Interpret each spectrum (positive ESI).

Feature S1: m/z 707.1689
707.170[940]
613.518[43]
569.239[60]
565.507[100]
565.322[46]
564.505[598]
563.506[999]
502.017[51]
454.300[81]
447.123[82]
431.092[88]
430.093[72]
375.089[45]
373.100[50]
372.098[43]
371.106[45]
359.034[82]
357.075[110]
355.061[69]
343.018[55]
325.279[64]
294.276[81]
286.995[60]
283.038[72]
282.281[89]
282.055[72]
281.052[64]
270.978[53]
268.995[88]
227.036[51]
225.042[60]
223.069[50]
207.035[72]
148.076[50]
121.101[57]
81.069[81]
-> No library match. No confident formula. Low-mass fragments fit 121.101 C9H13+, 81.069 C6H9+. tR 475 s.

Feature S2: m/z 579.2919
552.500[40]
542.513[56]
539.017[42]
520.883[48]
502.997[38]
497.461[40]
486.017[58]
449.022[36]
434.861[36]
433.068[40]
428.920[76]
416.086[34]
402.882[42]
386.827[42]
381.024[46]
369.048[36]
355.072[38]
348.980[36]
321.208[40]
308.893[48]
303.147[140]
303.030[42]
302.142[327]
301.140[999] "C16H22NaO4+"
297.064[88]
284.880[34]
257.065[36]
242.847[42]
234.919[46]
229.932[36]
225.004[56] "C9H5O7+"
224.079[34]
196.863[50]
160.983[42]
134.988[52]
130.993[110]
-> Ion formula probably C32H44NaO8+. tR 304 s.

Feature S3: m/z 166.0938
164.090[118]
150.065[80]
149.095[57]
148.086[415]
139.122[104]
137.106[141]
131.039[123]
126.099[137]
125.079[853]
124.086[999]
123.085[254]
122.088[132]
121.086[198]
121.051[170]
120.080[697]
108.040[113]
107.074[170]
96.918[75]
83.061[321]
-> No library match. No confident formula. Low-mass fragments fit 83.061 C4H7N2+. tR 596 s.

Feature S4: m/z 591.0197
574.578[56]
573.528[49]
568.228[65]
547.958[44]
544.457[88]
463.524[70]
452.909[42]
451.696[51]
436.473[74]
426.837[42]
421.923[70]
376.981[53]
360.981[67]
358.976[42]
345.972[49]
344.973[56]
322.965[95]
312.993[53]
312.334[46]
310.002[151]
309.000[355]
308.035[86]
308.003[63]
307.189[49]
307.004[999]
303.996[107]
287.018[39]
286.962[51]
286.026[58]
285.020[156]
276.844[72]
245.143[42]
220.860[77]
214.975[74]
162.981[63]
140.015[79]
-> Ion formula probably C20H18Cl2N8NaO4S2+. This scan alone may not settle the call. tR 148 s.

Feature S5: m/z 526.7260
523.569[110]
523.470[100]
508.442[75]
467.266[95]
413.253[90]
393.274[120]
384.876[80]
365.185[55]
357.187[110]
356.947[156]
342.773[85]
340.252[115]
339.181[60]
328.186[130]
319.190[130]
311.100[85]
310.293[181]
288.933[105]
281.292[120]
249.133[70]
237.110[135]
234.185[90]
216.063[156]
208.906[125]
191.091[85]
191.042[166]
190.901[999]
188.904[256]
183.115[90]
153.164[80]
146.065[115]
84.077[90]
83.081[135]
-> Likely inorganic or metal-containing ion. This scan alone may not settle the call. tR 556 s.

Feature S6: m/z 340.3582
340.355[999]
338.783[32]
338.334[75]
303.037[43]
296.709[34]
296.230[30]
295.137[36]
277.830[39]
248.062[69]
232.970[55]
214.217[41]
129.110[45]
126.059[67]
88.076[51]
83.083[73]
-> Ion formula probably C22H46NO+. This scan alone may not settle the call. tR 507 s.

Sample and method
Instrument: maXis
Method: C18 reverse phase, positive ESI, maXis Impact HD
Run type: blank
Title: HMP cultures full set
